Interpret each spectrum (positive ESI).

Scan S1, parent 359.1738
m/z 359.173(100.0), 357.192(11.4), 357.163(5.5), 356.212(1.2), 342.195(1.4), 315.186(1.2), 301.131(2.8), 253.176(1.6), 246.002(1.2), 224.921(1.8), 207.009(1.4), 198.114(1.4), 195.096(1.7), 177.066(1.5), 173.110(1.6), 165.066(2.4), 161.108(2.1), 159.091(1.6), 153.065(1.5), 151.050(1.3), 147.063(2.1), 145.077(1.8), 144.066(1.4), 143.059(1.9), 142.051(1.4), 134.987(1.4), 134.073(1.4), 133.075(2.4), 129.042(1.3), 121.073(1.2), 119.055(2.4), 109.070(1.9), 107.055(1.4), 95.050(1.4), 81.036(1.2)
Small ions: 153.065 C7H9N2O2+, 144.066 C6H10NO3+. No formula scored well. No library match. RT = 1.4 min

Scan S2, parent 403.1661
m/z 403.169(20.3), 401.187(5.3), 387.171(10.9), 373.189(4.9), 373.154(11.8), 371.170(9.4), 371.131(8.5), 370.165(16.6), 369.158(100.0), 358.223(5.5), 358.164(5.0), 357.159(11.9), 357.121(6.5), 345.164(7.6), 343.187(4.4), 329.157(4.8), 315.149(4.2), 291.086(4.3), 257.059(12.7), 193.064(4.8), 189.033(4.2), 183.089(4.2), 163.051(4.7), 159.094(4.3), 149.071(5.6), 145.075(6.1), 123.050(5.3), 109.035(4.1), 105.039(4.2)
Mass differences fit CH2O to 373.154, CH2O2 to 357.159. No formula scored well. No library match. RT = 1.4 min

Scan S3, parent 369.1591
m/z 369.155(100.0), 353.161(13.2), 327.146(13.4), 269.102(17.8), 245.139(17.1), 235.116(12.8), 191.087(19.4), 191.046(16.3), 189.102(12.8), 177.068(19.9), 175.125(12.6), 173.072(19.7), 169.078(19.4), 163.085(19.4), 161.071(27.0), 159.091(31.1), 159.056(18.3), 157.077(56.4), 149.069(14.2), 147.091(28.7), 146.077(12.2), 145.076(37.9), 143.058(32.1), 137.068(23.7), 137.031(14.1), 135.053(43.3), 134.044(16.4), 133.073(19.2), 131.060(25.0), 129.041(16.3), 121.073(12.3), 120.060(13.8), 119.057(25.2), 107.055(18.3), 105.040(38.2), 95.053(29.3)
Small ions: 145.076 C9H9N2+. No formula scored well. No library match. RT = 1.5 min

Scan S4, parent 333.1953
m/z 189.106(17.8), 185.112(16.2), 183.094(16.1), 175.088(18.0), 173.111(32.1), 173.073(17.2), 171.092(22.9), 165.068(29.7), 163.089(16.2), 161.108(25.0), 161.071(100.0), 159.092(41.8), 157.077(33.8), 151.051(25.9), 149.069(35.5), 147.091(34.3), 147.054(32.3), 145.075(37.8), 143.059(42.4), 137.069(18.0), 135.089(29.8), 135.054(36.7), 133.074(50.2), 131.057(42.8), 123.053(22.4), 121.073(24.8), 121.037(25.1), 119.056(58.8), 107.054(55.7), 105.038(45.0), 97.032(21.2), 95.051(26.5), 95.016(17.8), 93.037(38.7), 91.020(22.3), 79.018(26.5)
Small ions: 79.018 C5H3O+. No formula scored well. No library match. RT = 1.5 min

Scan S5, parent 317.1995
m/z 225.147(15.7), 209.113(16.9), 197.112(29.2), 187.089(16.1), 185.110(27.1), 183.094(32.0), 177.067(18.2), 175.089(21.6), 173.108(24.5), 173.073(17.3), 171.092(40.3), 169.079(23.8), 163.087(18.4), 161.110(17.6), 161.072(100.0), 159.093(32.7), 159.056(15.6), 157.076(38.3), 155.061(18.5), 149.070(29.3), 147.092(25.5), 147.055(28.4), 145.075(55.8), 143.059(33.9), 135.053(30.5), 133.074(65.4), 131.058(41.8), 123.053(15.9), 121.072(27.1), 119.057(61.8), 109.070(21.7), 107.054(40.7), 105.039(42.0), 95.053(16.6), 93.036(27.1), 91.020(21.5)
Small ions: 157.076 C10H9N2+, 155.061 C10H7N2+. No formula scored well. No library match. RT = 1.5 min

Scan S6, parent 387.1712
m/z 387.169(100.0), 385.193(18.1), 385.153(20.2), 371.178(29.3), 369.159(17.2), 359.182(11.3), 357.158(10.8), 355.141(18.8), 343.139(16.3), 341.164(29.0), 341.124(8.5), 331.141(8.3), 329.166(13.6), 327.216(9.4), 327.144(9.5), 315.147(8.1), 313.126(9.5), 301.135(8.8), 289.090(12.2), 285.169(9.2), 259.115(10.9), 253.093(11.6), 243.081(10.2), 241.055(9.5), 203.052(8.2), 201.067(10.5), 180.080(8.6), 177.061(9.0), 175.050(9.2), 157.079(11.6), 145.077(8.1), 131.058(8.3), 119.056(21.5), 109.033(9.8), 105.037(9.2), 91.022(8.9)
Mass differences fit H2O to 369.159, CH2O2 to 341.164. No formula scored well. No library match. RT = 1.5 min

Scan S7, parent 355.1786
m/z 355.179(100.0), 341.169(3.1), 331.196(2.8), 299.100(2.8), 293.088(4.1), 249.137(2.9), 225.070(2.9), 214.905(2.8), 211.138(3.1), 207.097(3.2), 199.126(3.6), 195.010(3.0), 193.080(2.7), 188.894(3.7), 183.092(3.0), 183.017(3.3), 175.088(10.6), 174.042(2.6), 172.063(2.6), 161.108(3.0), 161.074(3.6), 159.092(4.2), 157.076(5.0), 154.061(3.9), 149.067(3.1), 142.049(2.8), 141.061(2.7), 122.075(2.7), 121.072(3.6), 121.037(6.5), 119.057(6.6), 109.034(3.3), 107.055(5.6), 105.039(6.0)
Small ions: 157.076 C10H9N2+, 154.061 C6H8N3O2+. No formula scored well. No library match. RT = 1.6 min

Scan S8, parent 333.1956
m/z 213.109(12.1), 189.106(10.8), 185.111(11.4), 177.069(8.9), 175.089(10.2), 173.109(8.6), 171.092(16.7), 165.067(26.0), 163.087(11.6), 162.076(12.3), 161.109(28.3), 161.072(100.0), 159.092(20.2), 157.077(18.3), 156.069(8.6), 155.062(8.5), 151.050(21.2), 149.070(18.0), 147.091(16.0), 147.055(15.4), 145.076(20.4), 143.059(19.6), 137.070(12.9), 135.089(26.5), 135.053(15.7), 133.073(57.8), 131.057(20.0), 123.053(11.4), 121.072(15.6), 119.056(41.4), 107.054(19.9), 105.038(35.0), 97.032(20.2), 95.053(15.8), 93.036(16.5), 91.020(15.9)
Small ions: 171.092 C11H11N2+, 145.076 C9H9N2+, 137.070 C7H9N2O+. No formula scored well. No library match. RT = 1.6 min

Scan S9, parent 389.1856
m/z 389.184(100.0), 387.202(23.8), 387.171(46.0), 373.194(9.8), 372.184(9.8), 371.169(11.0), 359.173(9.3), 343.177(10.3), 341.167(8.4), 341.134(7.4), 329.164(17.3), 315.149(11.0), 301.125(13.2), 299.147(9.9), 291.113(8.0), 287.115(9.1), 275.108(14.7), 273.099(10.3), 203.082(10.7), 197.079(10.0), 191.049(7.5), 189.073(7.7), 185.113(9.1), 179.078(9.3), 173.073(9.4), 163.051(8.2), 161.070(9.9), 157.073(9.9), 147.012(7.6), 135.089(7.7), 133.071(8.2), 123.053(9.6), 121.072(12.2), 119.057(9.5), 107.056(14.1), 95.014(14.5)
Mass differences fit CH2O to 359.173, C2H4O2 to 329.164. No formula scored well. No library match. RT = 1.6 min

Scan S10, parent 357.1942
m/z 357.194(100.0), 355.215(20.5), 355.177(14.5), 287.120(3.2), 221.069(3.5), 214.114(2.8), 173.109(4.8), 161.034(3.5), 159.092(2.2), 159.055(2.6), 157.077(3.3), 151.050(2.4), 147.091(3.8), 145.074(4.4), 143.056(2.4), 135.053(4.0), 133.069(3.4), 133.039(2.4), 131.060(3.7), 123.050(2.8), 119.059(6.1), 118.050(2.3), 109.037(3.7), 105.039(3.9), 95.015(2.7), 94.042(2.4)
Small ions: 118.050 C4H8NO3+. No formula scored well. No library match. RT = 1.6 min

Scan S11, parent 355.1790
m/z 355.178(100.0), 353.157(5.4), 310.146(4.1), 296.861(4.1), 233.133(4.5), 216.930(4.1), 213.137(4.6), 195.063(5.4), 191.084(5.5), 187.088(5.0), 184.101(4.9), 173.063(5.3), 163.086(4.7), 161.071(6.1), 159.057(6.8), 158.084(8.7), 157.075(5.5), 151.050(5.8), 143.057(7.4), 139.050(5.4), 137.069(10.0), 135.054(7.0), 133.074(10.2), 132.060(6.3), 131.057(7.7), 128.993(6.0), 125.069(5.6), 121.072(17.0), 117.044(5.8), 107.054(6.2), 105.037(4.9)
Small ions: 161.071 C9H9N2O+, 139.050 C6H7N2O2+, 117.044 C7H5N2+. No formula scored well. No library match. RT = 1.7 min

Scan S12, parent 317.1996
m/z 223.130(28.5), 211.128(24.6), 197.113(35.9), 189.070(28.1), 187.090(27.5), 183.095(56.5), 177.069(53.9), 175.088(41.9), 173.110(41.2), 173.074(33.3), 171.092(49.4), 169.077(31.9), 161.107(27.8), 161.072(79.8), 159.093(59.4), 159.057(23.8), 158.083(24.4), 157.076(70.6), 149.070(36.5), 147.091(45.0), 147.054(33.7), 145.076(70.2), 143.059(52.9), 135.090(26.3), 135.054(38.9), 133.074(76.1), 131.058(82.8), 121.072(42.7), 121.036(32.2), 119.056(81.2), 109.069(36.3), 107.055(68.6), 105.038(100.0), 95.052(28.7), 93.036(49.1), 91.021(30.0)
Small ions: 161.107 C10H13N2+, 157.076 C10H9N2+, 145.076 C9H9N2+. No formula scored well. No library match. RT = 1.8 min

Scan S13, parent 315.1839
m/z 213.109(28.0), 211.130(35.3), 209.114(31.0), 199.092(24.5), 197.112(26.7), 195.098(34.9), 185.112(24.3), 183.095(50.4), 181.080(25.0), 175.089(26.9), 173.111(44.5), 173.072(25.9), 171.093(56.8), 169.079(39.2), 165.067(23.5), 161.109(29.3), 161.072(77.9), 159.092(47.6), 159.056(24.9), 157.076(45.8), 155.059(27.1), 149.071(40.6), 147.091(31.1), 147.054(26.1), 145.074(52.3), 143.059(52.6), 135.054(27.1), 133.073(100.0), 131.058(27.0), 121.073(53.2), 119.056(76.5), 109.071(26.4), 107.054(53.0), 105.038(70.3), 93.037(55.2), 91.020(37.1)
Small ions: 157.076 C10H9N2+. No formula scored well. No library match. RT = 1.8 min

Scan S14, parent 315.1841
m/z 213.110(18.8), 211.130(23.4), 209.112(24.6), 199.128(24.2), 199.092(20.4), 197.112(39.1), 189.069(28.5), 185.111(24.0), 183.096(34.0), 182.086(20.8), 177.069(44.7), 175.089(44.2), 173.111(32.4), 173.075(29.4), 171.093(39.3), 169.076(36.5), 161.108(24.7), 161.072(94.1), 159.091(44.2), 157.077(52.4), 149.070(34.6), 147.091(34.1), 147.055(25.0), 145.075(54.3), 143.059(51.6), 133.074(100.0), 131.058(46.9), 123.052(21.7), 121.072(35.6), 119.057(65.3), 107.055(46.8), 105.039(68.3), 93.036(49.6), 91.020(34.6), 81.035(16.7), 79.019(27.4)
No formula scored well. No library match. RT = 1.8 min

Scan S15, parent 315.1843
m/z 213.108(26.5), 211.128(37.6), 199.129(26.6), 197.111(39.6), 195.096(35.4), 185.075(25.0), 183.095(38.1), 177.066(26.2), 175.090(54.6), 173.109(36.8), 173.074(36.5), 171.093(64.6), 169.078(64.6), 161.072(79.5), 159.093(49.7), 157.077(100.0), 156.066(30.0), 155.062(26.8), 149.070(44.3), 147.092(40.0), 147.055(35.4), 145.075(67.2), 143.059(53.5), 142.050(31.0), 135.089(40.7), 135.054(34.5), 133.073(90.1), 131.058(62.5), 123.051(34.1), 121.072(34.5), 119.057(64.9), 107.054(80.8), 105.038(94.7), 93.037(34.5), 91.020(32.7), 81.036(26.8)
No formula scored well. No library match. RT = 1.8 min

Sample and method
Species: Lobophytum sp.
Acquired on: maXis
Sample: material: soft coral extract
Project: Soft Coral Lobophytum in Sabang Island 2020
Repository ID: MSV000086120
